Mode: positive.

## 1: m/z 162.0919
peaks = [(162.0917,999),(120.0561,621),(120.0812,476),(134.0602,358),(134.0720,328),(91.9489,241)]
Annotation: C10H12NO+; most likely C10H11NO as [M+H]+. No structure assigned. A better scan would help confirm this. (p = 0.75). Collision energy 40.
Peaks:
162.0917: precursor
134.0720: C9H10O+•
134.0602: C8H8NO+ (C2H4 lost)
120.0812: C8H10N+ (C2H2O lost)

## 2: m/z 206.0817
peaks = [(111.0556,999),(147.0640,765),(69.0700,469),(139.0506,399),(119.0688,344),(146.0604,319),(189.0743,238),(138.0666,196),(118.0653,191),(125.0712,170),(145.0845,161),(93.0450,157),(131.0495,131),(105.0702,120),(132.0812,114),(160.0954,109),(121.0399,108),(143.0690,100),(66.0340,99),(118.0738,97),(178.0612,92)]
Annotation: Tentative composition C11H12NO3+. A better scan would help confirm this. Much of the strong signal is not assigned to this ion. Collision energy 50.

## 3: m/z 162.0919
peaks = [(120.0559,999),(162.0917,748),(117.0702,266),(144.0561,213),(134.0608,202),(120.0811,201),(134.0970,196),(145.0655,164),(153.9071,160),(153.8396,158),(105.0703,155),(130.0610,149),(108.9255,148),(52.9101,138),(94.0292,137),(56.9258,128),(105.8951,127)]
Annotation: Tentative composition C10H12NO+. A better scan would help confirm this. Collision energy 40.

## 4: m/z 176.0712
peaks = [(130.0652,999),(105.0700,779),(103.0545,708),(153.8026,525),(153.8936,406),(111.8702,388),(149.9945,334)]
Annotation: C10H10NO2+; most likely C10H9NO2 as [M+H]+. No structure assigned. A better scan would help confirm this. (p = 0.80). Collision energy 90.
Peaks:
130.0652: C9H8N+ (CH2O2 lost)
105.0700: C8H9+ (C2HNO2 lost)
103.0545: C8H7+ (C2H3NO2 lost)

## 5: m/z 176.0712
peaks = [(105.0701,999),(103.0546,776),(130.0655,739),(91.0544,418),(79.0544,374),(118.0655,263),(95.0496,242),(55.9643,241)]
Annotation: C10H10NO2+; most likely C10H9NO2 as [M+H]+. No structure assigned. (p = 0.89). Collision energy 90.
Peaks:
130.0655: C9H8N+ (CH2O2 lost)
118.0655: C8H8N+ (C2H2O2 lost)
105.0701: C8H9+ (C2HNO2 lost)
103.0546: C8H7+ (C2H3NO2 lost)
95.0496: C6H7O+ (C4H3NO lost)
91.0544: C7H7+ (C3H3NO2 lost)
79.0544: C6H7+ (C4H3NO2 lost)
Candidates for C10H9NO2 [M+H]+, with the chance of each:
Indole-3-acetic acid, O=C(O)Cc1c[nH]c2ccccc12: 16%
something else: 84%

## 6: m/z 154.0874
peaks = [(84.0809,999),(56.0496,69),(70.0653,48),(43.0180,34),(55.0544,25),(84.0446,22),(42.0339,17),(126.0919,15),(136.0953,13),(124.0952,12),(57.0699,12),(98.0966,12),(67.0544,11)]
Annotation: Ion formula C8H12NO2+; adduct and structure open. (p = 0.92). Collision energy 80.
Peaks:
84.0809: C5H10N+ (C3H2O2 lost)
70.0653: C4H8N+ (C4H4O2 lost)
56.0496: C3H6N+ (C5H6O2 lost)
Candidates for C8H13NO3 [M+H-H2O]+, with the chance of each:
1-acetylpiperidine-2-carboxylic acid, CC(=O)N1CCCCC1C(=O)O: 21%
something else: 79%

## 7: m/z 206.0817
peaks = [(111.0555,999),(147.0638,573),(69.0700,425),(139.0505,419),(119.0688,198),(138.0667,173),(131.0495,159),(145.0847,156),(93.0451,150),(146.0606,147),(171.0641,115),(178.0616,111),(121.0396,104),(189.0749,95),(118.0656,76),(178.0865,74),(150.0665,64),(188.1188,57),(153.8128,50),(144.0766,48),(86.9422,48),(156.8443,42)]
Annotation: Tentative composition C11H12NO3+. A better scan would help confirm this. Much of the strong signal is not assigned to this ion. Collision energy 50.

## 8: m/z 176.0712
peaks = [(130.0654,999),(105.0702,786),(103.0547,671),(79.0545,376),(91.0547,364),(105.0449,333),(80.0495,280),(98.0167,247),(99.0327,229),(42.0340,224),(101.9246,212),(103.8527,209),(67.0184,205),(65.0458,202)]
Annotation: C10H10NO2+; most likely C10H9NO2 as [M+H]+. No structure assigned. (p = 0.81). Collision energy 90.
Peaks:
130.0654: C9H8N+ (CH2O2 lost)
105.0702: C8H9+ (C2HNO2 lost)
103.0547: C8H7+ (C2H3NO2 lost)
91.0547: C7H7+ (C3H3NO2 lost)
80.0495: C5H6N+ (C5H4O2 lost)
79.0545: C6H7+ (C4H3NO2 lost)
67.0184: C4H3O+
42.0340: C2H4N+
Candidates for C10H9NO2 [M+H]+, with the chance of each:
Indole-3-acetic acid, O=C(O)Cc1c[nH]c2ccccc12: 11%
something else: 89%

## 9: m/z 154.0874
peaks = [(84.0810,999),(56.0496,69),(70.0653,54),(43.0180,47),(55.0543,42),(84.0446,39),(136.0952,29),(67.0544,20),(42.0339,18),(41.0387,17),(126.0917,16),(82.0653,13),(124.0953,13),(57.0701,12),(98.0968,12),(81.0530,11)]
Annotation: Ion formula C8H12NO2+; adduct and structure open. (p = 0.92). Collision energy 80.
Peaks:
84.0810: C5H10N+ (C3H2O2 lost)
70.0653: C4H8N+ (C4H4O2 lost)
56.0496: C3H6N+ (C5H6O2 lost)
55.0543: C4H7+ (C4H5NO2 lost)
43.0180: C2H3O+
Candidates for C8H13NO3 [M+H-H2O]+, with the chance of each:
1-acetylpiperidine-2-carboxylic acid, CC(=O)N1CCCCC1C(=O)O: 21%
something else: 79%

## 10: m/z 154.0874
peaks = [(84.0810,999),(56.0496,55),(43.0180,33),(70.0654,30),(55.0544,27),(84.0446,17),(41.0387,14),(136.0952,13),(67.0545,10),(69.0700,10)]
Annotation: Ion formula C8H12NO2+; adduct and structure open. (p = 0.92). Collision energy 80.
Peaks:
84.0810: C5H10N+ (C3H2O2 lost)
56.0496: C3H6N+ (C5H6O2 lost)
Candidates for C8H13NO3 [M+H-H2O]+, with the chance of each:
1-acetylpiperidine-2-carboxylic acid, CC(=O)N1CCCCC1C(=O)O: 21%
something else: 79%

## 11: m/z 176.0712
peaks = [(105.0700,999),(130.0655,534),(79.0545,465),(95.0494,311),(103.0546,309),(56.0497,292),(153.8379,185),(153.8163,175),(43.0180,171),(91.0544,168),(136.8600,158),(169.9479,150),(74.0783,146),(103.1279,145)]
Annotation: C10H10NO2+; most likely C10H9NO2 as [M+H]+. No structure assigned. A better scan would help confirm this. (p = 0.81). Collision energy 90.
Peaks:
130.0655: C9H8N+ (CH2O2 lost)
105.0700: C8H9+ (C2HNO2 lost)
103.0546: C8H7+ (C2H3NO2 lost)
95.0494: C6H7O+ (C4H3NO lost)
91.0544: C7H7+ (C3H3NO2 lost)
79.0545: C6H7+ (C4H3NO2 lost)
56.0497: C3H6N+
43.0180: C2H3O+

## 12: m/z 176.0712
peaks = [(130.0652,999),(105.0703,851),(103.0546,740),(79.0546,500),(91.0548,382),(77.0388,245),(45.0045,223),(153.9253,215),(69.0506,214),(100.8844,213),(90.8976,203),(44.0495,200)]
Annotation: C10H10NO2+; most likely C10H9NO2 as [M+H]+. No structure assigned. (p = 0.86). Collision energy 90.
Peaks:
130.0652: C9H8N+ (CH2O2 lost)
105.0703: C8H9+ (C2HNO2 lost)
103.0546: C8H7+ (C2H3NO2 lost)
91.0548: C7H7+ (C3H3NO2 lost)
79.0546: C6H7+ (C4H3NO2 lost)
77.0388: C6H5+ (C4H5NO2 lost)
44.0495: C2H6N+
Candidates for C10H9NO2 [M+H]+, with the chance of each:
Indole-3-acetic acid, O=C(O)Cc1c[nH]c2ccccc12: 15%
something else: 85%

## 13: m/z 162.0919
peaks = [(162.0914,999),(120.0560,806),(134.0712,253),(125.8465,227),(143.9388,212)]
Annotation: Tentative composition C10H12NO+. A better scan would help confirm this. Collision energy 40.

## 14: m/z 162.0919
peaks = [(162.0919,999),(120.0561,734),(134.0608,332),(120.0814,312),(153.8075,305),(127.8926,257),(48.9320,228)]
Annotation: C10H12NO+; most likely C10H11NO as [M+H]+. No structure assigned. Collision energy 40.

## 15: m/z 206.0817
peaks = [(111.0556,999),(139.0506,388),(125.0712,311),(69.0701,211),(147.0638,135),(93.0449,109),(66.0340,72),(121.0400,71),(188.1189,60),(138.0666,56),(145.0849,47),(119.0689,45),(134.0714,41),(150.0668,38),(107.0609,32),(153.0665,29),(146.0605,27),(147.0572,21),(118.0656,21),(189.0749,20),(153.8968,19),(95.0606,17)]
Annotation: Tentative composition C11H12NO3+. A better scan would help confirm this. Much of the strong signal is not assigned to this ion. Collision energy 50.

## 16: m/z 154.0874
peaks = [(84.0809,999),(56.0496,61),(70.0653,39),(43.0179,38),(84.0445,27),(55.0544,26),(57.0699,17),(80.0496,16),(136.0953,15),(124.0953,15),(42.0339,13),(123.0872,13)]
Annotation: Ion formula C8H12NO2+; adduct and structure open. (p = 0.92). Collision energy 80.
Peaks:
84.0809: C5H10N+ (C3H2O2 lost)
56.0496: C3H6N+ (C5H6O2 lost)
Candidates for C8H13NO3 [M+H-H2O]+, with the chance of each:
1-acetylpiperidine-2-carboxylic acid, CC(=O)N1CCCCC1C(=O)O: 21%
something else: 79%

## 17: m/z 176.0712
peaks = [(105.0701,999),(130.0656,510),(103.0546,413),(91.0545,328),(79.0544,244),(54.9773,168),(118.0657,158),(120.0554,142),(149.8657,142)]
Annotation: C10H10NO2+; most likely C10H9NO2 as [M+H]+. No structure assigned. (p = 0.83). Collision energy 90.
Peaks:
130.0656: C9H8N+ (CH2O2 lost)
118.0657: C8H8N+ (C2H2O2 lost)
105.0701: C8H9+ (C2HNO2 lost)
103.0546: C8H7+ (C2H3NO2 lost)
91.0545: C7H7+ (C3H3NO2 lost)
79.0544: C6H7+ (C4H3NO2 lost)

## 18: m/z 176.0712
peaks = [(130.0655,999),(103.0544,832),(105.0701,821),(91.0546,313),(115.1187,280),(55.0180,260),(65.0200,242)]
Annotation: C10H10NO2+; most likely C10H9NO2 as [M+H]+. No structure assigned. (p = 0.84). Collision energy 90.
Peaks:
130.0655: C9H8N+ (CH2O2 lost)
105.0701: C8H9+ (C2HNO2 lost)
103.0544: C8H7+ (C2H3NO2 lost)
91.0546: C7H7+ (C3H3NO2 lost)
55.0180: C3H3O+

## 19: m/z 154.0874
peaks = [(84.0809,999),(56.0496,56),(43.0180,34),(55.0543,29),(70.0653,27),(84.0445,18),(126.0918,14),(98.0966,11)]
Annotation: Ion formula C8H12NO2+; adduct and structure open. (p = 0.92). Collision energy 80.
Peaks:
84.0809: C5H10N+ (C3H2O2 lost)
56.0496: C3H6N+ (C5H6O2 lost)
Candidates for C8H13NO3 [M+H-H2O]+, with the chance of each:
1-acetylpiperidine-2-carboxylic acid, CC(=O)N1CCCCC1C(=O)O: 21%
something else: 79%

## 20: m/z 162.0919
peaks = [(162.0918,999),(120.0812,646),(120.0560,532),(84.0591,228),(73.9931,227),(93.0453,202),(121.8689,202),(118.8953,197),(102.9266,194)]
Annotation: Tentative composition C10H12NO+. A better scan would help confirm this. Collision energy 40.

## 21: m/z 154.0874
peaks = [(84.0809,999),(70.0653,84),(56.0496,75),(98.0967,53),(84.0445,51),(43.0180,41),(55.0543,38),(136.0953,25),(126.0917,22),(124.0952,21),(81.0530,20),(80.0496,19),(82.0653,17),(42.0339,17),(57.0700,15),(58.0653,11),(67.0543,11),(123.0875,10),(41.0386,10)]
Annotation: C8H12NO2+; most likely C8H11NO2 as [M+H]+. No structure assigned. (p = 0.77). Collision energy 80.
Peaks:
98.0967: C6H12N+ (C2O2 lost)
84.0809: C5H10N+ (C3H2O2 lost)
84.0445: C4H6NO+ (C4H6O lost)
70.0653: C4H8N+ (C4H4O2 lost)
56.0496: C3H6N+ (C5H6O2 lost)
43.0180: C2H3O+

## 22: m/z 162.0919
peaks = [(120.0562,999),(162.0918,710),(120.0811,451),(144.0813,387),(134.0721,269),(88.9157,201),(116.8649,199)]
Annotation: C10H12NO+; most likely C10H11NO as [M+H]+. No structure assigned. Collision energy 40.

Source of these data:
Organism or sample type: Bacteroides uniformis
Instrument: Thermo Orbitrap Exploris 480
Study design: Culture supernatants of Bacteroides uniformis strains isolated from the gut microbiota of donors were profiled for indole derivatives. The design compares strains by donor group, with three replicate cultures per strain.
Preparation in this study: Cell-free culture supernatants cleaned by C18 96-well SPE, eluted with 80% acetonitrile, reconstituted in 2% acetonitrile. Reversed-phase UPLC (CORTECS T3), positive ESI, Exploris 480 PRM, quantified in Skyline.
Medium: tryptic soy broth
Material: culture supernatant
Strain: strain B8
Run details: condition: MECFS
Study: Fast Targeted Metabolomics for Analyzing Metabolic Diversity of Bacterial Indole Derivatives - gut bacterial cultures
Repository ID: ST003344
